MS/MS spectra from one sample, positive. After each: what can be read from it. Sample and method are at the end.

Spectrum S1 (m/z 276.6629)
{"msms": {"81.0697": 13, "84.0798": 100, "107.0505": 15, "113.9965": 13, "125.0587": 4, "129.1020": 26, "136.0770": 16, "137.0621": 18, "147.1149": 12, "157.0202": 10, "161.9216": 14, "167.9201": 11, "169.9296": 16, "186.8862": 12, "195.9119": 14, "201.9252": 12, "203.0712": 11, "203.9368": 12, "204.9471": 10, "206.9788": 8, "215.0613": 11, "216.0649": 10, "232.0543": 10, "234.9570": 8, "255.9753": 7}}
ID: Not annotated. Retention time: 2.1 min.

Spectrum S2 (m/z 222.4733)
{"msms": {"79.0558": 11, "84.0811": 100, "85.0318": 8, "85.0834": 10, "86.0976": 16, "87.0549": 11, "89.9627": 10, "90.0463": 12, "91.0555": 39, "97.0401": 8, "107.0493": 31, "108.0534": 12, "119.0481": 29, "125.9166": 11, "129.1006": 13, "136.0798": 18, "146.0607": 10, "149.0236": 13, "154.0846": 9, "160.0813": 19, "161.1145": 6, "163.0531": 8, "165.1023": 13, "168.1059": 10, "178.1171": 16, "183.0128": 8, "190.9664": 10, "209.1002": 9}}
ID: No annotation. Retention time: 2.2 min.

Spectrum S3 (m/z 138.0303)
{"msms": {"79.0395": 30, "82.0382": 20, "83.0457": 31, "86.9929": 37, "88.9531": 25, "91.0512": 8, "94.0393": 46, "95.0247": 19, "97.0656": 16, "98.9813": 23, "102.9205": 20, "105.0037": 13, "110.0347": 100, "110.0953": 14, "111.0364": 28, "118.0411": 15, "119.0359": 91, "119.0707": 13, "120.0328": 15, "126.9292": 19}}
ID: The ion is C5H4N3O2+. Retention time: 0.4 min.

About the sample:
Organism: Mus musculus
Instrument: maXis
Study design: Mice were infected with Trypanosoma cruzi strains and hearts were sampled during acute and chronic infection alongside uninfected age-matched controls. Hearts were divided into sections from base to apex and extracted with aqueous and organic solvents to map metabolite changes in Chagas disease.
Material: heart tissue
Health: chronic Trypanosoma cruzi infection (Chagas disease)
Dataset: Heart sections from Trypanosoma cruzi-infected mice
